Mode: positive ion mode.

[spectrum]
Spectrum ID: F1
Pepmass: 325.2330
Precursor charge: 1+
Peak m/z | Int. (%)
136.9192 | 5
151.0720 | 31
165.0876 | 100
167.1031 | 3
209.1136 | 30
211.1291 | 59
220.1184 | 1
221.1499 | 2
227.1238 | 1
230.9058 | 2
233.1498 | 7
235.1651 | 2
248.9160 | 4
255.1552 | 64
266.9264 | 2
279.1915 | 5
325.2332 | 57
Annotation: Tentative formulas, best first: C17H34NaO4+, score 0.25. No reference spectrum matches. Retention 6.8 min.

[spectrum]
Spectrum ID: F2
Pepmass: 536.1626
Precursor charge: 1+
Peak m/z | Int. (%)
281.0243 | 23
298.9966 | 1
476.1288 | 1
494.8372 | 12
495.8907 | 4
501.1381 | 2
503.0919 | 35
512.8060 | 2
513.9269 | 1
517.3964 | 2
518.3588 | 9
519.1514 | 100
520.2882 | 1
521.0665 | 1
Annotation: Likely siloxane background ion. This scan alone may not settle the call. Retention 6.8 min.

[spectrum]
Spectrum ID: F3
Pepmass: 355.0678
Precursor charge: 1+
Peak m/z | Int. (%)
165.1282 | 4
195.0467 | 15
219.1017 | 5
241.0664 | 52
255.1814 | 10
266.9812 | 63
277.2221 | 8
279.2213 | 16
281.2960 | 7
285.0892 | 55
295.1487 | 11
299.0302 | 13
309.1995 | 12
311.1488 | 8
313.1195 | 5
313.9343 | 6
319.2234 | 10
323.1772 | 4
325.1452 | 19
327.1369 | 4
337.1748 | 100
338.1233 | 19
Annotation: Likely siloxane background ion. This scan alone may not settle the call. Retention 6.9 min.

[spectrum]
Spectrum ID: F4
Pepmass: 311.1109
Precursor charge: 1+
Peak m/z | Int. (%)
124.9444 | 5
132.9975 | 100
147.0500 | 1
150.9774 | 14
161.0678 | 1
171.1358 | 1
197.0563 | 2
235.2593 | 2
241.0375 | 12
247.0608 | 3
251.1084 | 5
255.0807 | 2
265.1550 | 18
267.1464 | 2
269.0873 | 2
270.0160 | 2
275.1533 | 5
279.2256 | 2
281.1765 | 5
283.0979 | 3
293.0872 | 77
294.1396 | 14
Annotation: Best ion formula, uncertain: C16H15N4O3+. This scan alone may not settle the call. Much of the strong signal is not assigned to this ion. Retention 7.0 min.

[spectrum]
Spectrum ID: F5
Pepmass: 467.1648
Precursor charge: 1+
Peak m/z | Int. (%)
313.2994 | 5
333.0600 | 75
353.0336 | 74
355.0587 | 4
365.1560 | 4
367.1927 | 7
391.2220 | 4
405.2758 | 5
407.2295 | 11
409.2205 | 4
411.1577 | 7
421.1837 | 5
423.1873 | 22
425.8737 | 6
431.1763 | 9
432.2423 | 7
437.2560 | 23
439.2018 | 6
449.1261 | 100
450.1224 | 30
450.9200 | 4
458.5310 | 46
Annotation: Best ion formula, uncertain: C24H28NaO8+. Much of the strong signal is not assigned to this ion. Retention 7.0 min.

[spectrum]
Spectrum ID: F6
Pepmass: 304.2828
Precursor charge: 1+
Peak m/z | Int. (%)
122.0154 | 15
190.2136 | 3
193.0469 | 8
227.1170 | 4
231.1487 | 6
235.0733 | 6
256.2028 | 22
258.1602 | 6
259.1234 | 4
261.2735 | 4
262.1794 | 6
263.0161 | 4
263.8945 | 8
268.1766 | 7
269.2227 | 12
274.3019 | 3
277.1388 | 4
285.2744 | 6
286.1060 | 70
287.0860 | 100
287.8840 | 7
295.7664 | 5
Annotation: Ion formula C17H38NO3+; adduct and structure open. This scan alone may not settle the call. Much of the strong signal is not assigned to this ion. Retention 7.1 min.

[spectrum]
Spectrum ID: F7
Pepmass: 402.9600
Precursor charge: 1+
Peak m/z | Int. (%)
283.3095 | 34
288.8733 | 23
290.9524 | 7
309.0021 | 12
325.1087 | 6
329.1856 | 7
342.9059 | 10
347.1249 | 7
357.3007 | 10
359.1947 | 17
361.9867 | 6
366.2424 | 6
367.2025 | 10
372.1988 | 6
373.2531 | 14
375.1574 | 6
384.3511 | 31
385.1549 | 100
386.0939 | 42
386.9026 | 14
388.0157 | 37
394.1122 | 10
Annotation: Likely inorganic or metal-containing ion. This scan alone may not settle the call. Retention 7.1 min.

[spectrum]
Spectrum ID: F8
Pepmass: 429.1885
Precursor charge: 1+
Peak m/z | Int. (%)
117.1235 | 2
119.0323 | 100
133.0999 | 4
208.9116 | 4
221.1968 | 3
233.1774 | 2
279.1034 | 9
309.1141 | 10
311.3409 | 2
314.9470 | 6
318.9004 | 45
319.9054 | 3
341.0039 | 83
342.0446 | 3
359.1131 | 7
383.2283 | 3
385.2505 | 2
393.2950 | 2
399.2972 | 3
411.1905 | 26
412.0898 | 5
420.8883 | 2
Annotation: Likely metal adduct ion. This scan alone may not settle the call. Retention 7.1 min.

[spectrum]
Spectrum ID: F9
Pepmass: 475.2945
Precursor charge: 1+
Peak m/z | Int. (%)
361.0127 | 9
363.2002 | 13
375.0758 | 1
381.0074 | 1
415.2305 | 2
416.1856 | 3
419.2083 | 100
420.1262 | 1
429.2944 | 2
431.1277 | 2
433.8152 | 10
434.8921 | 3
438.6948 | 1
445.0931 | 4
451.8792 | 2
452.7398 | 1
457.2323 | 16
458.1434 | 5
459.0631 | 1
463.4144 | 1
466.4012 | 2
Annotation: Best ion formula, uncertain: C28H44O4P+. This scan alone may not settle the call. Much of the strong signal is not assigned to this ion. Retention 7.2 min.

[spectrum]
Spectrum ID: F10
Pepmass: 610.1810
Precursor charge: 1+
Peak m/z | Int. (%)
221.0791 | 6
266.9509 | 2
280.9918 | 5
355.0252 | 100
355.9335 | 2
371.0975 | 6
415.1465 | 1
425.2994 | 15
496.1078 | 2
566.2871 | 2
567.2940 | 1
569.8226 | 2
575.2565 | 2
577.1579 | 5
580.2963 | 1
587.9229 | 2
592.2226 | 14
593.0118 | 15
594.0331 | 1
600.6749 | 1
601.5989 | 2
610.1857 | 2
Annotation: Likely siloxane background ion. This scan alone may not settle the call. Retention 7.3 min.

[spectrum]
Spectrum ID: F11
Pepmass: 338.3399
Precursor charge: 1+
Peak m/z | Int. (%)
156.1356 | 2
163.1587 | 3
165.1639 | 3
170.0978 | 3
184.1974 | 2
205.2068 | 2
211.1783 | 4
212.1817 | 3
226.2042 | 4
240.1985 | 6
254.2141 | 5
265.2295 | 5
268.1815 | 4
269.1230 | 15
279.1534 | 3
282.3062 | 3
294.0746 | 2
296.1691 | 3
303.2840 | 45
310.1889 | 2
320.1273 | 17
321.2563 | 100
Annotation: Best ion formula, uncertain: C22H44NO+. This scan alone may not settle the call. Much of the strong signal is not assigned to this ion. Retention 7.4 min.

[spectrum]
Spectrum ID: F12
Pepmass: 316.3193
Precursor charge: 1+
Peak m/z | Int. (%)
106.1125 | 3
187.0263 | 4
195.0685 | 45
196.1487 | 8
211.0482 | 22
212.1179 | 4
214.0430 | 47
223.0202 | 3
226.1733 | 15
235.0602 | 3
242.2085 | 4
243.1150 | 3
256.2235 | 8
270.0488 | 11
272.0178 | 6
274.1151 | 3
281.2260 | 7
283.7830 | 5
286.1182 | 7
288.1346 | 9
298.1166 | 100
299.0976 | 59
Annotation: Best ion formula, uncertain: C19H42NO2+. Much of the strong signal is not assigned to this ion. Retention 7.5 min.

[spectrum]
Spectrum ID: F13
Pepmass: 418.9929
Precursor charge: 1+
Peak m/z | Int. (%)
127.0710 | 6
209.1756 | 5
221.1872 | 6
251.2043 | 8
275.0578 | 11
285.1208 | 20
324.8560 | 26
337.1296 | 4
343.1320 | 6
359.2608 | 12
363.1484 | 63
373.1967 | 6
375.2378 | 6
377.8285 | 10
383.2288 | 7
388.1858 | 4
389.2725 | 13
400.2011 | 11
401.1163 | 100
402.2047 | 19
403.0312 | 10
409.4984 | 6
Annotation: Likely inorganic or metal-containing ion. This scan alone may not settle the call. Retention 7.6 min.

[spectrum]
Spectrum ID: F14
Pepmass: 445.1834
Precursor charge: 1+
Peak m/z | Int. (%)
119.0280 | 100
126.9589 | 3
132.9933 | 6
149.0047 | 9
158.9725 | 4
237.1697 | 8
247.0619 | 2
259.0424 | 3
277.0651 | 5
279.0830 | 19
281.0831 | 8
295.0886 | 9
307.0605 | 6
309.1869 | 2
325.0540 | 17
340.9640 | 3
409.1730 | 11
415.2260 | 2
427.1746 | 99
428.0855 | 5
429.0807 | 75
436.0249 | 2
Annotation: Ion formula C24H29O8+; adduct and structure open. This scan alone may not settle the call. Much of the strong signal is not assigned to this ion. Retention 7.7 min.

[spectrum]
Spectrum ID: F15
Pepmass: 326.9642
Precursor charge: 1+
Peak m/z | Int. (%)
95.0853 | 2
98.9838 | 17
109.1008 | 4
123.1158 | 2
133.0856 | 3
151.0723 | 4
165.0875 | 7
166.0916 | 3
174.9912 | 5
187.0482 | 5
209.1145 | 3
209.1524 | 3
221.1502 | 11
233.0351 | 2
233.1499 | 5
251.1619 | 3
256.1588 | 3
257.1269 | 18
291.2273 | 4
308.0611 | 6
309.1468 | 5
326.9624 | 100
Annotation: Low-mass fragments fit 123.1158 C9H15+, 109.1008 C8H13+, 95.0853 C7H11+. No formula scored well. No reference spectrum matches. Retention 7.8 min.

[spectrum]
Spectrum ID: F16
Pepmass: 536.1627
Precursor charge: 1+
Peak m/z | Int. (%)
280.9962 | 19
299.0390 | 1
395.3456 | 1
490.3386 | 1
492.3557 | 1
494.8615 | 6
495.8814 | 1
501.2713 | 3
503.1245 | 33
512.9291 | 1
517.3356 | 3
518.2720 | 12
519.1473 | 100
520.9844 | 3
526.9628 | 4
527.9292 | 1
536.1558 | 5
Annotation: Likely siloxane background ion. This scan alone may not settle the call. Retention 7.9 min.

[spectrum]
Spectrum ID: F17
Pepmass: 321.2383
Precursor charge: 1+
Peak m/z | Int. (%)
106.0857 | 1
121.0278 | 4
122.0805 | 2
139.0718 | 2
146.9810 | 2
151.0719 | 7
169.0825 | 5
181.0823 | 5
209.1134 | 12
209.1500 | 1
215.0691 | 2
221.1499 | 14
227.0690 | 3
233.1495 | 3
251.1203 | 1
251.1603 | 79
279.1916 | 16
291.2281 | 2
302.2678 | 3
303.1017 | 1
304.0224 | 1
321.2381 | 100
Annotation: Mass differences fit C3H6 to 279.1916. Tentative formulas, best first: C18H34NaO3+, score 0.13. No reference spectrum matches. Retention 7.9 min.

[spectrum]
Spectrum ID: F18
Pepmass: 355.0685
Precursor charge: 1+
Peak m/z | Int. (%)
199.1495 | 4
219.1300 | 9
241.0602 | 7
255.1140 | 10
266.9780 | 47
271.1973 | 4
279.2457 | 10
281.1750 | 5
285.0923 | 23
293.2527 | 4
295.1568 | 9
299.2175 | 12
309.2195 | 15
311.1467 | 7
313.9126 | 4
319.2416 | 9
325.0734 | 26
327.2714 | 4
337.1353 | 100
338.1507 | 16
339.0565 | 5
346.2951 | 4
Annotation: Likely siloxane background ion. This scan alone may not settle the call. Retention 7.9 min.

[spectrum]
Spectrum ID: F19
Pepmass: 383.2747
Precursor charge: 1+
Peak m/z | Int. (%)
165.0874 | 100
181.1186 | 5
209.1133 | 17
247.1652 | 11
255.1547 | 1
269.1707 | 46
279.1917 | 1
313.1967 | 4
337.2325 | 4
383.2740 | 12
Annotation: Tentative formulas, best first: C20H40NaO5+, score 0.17. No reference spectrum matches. Retention 8.0 min.

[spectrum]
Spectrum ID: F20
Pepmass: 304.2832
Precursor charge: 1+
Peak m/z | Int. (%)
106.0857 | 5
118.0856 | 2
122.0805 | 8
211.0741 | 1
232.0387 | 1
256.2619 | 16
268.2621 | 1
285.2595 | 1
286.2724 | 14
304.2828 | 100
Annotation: Tentatively N,N-bis(2-hydroxyethyl)tridecan-1-amine oxide, CCCCCCCCCCCCC[N+]([O-])(CCO)CCO or a related isomer (C17H37NO3, [M+H]+). Retention 8.0 min.
Peak formulas, by exact mass: 106.0857 = C4H12NO2+; 118.0856 = C5H12NO2+; 122.0805 = C4H12NO3+; 256.2619 = C16H34NO+; 286.2724 = C17H36NO2+; 304.2828 = C17H38NO3+ precursor
Chance of each structure for C17H37NO3 [M+H]+: 0.38 N,N-bis(2-hydroxyethyl)tridecan-1-amine oxide, CCCCCCCCCCCCC[N+]([O-])(CCO)CCO; 0.62 not listed

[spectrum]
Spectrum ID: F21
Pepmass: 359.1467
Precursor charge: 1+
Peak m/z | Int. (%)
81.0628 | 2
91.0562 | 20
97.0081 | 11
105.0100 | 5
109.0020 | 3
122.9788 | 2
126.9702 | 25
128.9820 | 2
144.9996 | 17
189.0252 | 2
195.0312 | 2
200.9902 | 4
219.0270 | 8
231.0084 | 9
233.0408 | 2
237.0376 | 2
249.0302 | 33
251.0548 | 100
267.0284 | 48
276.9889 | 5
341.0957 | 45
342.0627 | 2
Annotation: Best ion formula, uncertain: C20H23O6+. Much of the strong signal is not assigned to this ion. Retention 8.2 min.

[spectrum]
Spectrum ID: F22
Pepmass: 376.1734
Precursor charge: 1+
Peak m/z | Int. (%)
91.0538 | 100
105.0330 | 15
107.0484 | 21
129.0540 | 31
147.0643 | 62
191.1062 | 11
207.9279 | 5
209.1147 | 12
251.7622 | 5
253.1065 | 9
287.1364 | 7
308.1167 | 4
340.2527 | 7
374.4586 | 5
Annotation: Ion C20H26NO6+, likely [M+NH4]+ of C20H22O6; structure open. Retention 8.2 min.
Peak formulas, by exact mass: 91.0538 = C7H7+; 105.0330 = C7H5O+; 107.0484 = C7H7O+; 129.0540 = C6H9O3+; 147.0643 = C6H11O4+; 191.1062 = C12H15O2+; 253.1065 = C13H17O5+
Chance of each structure for C20H22O6 [M+NH4]+: 0.13 OCC(O)C1OC(c2ccccc2)OC2COC(c3ccccc3)OC21; 0.08 OC1COC(c2ccccc2)OC1C(O)C1COC(c2ccccc2)O1; 0.08 OCC1OC(c2ccccc2)OC2C(CO)OC(c3ccccc3)OC12; 0.07 OC(C1COC(c2ccccc2)O1)C(O)C1COC(c2ccccc2)O1; 0.05 OC1COC(c2ccccc2)OC(C2COC(c3ccccc3)O2)C1O; 0.59 not listed

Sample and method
Organism or sample type: Homo sapiens
Instrument: LTQ Orbitrap Velos
Preparation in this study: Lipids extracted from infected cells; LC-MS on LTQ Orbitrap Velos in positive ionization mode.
Treatment: icSARS-CoV infection
Strain: 2B4
Method: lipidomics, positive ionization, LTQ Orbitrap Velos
Material: cells
Time: 12 h post-infection
Dose: MOI 5
Study: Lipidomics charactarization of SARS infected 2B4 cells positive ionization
